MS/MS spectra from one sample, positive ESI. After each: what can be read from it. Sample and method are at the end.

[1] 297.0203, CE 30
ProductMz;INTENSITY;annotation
223.020;9;C6H11N2O3S2+
177.999;19;C5H8NO2S2+
165.054;8;
150.022;14;C4H8NO3S+
148.006;100;C4H6NO3S+
136.076;11;C8H10NO+
132.011;8;C4H6NO2S+
120.011;11;C3H6NO2S+
74.006;40;C2H4NS+
70.066;13;C4H8N+
Tentatively O=CNC(CSSCC(NC=O)C(=O)O)C(=O)O (C8H12N2O6S2, [M+H]+). Likely class: Carboxylic acids and derivatives. Eluted at 348 s.
Candidates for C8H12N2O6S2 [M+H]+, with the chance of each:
- 0.50 O=CNC(CSSCC(NC=O)C(=O)O)C(=O)O
- 0.50 not listed

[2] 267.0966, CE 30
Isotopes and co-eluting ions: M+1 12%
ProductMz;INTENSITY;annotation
136.062;4;
121.048;4;
120.044;100;C7H6NO+ (piece *C(=O)c1ccc(N)cc1)
[M+H]+ of C12H14N2O5, probably Aminobenzoyl-glutamate, Nc1ccc(C(=O)NC(CCC(=O)O)C(=O)O)cc1. Likely class: Carboxylic acids and derivatives. Eluted at 348 s.
Candidates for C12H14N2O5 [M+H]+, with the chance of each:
- 0.80 Aminobenzoyl-glutamate, Nc1ccc(C(=O)NC(CCC(=O)O)C(=O)O)cc1
- 0.20 not listed

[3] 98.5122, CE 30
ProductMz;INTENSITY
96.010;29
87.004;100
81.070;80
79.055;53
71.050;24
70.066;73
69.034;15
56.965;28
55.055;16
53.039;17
No annotation. Eluted at 349 s.

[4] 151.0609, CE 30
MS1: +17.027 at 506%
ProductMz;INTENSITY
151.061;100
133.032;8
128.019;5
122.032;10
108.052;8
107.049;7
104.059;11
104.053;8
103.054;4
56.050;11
Ion formula probably C6H7N4O+. The call may need more than this one scan. Eluted at 349 s.

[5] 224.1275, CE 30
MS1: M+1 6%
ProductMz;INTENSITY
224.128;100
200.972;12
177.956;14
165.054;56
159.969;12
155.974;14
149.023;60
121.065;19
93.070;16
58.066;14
Ion formula probably C12H18NO3+. Eluted at 350 s.

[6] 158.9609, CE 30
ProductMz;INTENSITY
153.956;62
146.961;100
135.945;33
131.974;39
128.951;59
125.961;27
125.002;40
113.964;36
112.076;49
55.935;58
Reads as inorganic or metal-containing ion. A better scan would help confirm this. Eluted at 350 s.

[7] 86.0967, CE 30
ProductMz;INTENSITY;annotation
86.097;100;precursor
71.073;4;
69.070;35;C5H9+
69.034;20;
68.050;3;
58.066;7;C3H8N+
57.058;6;
57.034;4;
56.050;3;C3H6N+
53.003;6;
Likely formula C5H11N ([M+H]+, ion C5H12N+). Eluted at 350 s.

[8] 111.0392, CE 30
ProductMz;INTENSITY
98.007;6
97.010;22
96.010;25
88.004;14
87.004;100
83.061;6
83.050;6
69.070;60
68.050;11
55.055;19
No confident match or formula. The spectrum may be mixed. Eluted at 350 s.

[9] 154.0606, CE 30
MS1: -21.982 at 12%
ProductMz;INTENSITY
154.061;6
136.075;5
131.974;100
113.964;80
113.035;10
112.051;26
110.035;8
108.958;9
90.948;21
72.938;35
The ion is C6H8N3O2+. Another ion of the same compound would help confirm this. Some main peaks are unassigned, so the spectrum may be mixed. Eluted at 351 s.

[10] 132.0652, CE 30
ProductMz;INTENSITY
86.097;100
Ion formula probably C5H10NO3+. Some main peaks are unassigned, so the spectrum may be mixed. The spectrum may be mixed. Eluted at 351 s.

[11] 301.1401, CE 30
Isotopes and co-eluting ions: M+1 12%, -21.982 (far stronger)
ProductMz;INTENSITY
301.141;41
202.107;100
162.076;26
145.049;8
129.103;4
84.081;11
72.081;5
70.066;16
By mass alone: 84.081 C5H10N+, 72.081 C4H10N+, 70.066 C4H8N+. Eluted at 351 s.

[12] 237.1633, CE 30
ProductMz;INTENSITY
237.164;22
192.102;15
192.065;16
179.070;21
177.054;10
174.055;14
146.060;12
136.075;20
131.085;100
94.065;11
The ion is C18H21+. A better scan would help confirm this. The spectrum may be mixed. Eluted at 351 s.

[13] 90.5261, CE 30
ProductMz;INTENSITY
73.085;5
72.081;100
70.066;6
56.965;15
Unassigned. The spectrum may be mixed. Eluted at 352 s.

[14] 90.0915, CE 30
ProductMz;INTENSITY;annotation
90.092;64;precursor
88.023;4;
87.004;4;
72.081;100;C4H10N+
72.045;12;
70.066;5;
56.966;12;
Tentatively Dimethylethanolamine, CN(C)CCO (C4H11NO, [M+H]+). Likely class: Organonitrogen compounds. The spectrum may be mixed. Eluted at 352 s.
Candidates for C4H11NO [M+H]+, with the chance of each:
- 0.57 Dimethylethanolamine, CN(C)CCO
- 0.43 not listed

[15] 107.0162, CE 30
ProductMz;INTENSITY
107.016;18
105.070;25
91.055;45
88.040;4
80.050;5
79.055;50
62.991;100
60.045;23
Unknown. The spectrum may be mixed. Eluted at 352 s.

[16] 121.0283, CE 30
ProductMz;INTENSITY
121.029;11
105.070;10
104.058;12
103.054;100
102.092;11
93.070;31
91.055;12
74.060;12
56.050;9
The ion is C7H5O2+. The spectrum may be mixed. Eluted at 352 s.

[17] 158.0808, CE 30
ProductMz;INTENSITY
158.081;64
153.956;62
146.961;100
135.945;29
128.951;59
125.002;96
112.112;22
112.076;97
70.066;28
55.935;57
The ion is C7H12NO3+. Some main peaks are unassigned, so the spectrum may be mixed. The spectrum may be mixed. Eluted at 352 s.

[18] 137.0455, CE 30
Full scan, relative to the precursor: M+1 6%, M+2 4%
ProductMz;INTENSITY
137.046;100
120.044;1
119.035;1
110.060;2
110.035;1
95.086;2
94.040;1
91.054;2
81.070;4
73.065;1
The ion is C5H5N4O+. Eluted at 352 s.

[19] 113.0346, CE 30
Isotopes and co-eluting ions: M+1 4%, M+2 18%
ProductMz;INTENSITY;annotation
113.035;100;precursor
96.045;3;
96.008;14;C4H2NO2+
95.024;3;C4H3N2O+
91.058;6;
86.060;2;
72.938;3;
70.066;4;
70.029;24;C3H4NO+
68.050;5;
Tentatively Uracil, O=c1cc[nH]c(=O)[nH]1 (C4H4N2O2, [M+H]+). Eluted at 353 s.
Candidates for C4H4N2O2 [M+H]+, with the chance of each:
- 0.56 Uracil, O=c1cc[nH]c(=O)[nH]1
- 0.44 not listed

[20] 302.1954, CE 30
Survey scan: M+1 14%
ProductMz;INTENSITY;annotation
302.196;90;precursor
203.110;7;
202.107;100;C9H16NO4+
162.076;37;C6H12NO4+
145.049;10;C6H9O4+ (piece *CCOC(=O)CCC(=O)O)
123.117;5;C9H15+
70.066;4;C4H8N+
[M+H]+ of C15H27NO5, probably CC1(C)CC(O)CC(C)(C)N1CCOC(=O)CCC(=O)O. Eluted at 353 s.
Candidates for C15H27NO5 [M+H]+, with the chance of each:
- 0.73 CC1(C)CC(O)CC(C)(C)N1CCOC(=O)CCC(=O)O
- 0.27 not listed

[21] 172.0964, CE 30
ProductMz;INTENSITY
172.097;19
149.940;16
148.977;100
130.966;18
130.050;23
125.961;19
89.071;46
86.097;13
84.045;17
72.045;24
The ion is C8H14NO3+. A better scan would help confirm this. Some main peaks are unassigned, so the spectrum may be mixed. The spectrum may be mixed. Eluted at 353 s.

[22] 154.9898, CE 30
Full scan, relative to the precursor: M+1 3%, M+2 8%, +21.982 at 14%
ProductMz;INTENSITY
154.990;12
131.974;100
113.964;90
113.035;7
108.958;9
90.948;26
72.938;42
Reads as inorganic or metal-containing ion. Eluted at 354 s.

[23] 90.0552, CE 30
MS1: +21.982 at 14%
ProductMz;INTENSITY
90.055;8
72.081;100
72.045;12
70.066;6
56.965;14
The ion is C3H8NO2+. Some main peaks are unassigned, so the spectrum may be mixed. Eluted at 354 s.

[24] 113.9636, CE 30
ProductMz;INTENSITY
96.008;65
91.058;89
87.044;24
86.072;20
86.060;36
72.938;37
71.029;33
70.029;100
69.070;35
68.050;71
Unknown. The spectrum may be mixed. Eluted at 354 s.

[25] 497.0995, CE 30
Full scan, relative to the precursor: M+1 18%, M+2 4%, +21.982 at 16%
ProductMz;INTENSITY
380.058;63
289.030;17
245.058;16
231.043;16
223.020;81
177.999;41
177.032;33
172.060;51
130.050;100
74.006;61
Formula candidates: C16H25N4O10S2+ (97% of fragment height). By mass alone: 130.050 C5H8NO3+. Eluted at 354 s.

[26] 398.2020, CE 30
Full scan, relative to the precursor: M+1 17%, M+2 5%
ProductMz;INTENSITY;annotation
269.160;6;
252.087;6;C12H14NO5+
156.076;100;C6H10N3O2+
110.071;43;C5H8N3+
86.097;48;C5H12N+
70.066;5;C4H8N+
Tentatively CC(C)CC(NC(=O)C(N)CCC(=O)O)C(=O)NC(Cc1cnc[nH]1)C(=O)O or a related isomer (C17H27N5O6, [M+H]+). Eluted at 354 s.

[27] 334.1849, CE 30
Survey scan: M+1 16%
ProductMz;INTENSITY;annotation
334.185;100;precursor
257.101;20;
215.092;21;C10H15O5+
211.096;38;
173.081;42;C8H13O4+
155.070;22;C8H11O3+
137.059;74;C8H9O2+
85.029;67;C4H5O2+
70.066;19;C4H8N+
60.081;35;C3H10N+
Probably CAR 8:1;O3, C15H27NO7, as [M+H]+. Eluted at 355 s.

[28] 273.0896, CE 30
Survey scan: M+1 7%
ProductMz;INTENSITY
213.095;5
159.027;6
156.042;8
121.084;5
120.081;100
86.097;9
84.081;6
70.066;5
Formula candidates: C11H17N2O4S+ (86% of fragment height). If right, neutral C11H16N2O4S, [M+H]+. If C11H17N2O4S+: fragment formulas: 120.081 C8H10N+, 86.097 C5H12N+, 84.081 C5H10N+, 70.066 C4H8N+. Eluted at 355 s.

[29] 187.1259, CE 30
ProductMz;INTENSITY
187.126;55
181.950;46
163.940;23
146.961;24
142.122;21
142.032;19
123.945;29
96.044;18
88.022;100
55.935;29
Ion formula probably C9H19N2S+. The call may need more than this one scan. Some main peaks are unassigned, so the spectrum may be mixed. The spectrum may be mixed. Eluted at 355 s.

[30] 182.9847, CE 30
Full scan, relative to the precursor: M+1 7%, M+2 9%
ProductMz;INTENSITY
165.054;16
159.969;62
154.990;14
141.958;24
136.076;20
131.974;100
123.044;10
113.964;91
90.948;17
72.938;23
Reads as inorganic or metal-containing ion. Eluted at 356 s.

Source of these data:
Sample origin: Mus musculus
Instrument: Thermo Q Exactive Orbitrap
Method: positive mode
Material: kidney
Time: day 21 after surgery
Treatment: unilateral ischemia-reperfusion (UIR)
Strain: C57BL/6
Study: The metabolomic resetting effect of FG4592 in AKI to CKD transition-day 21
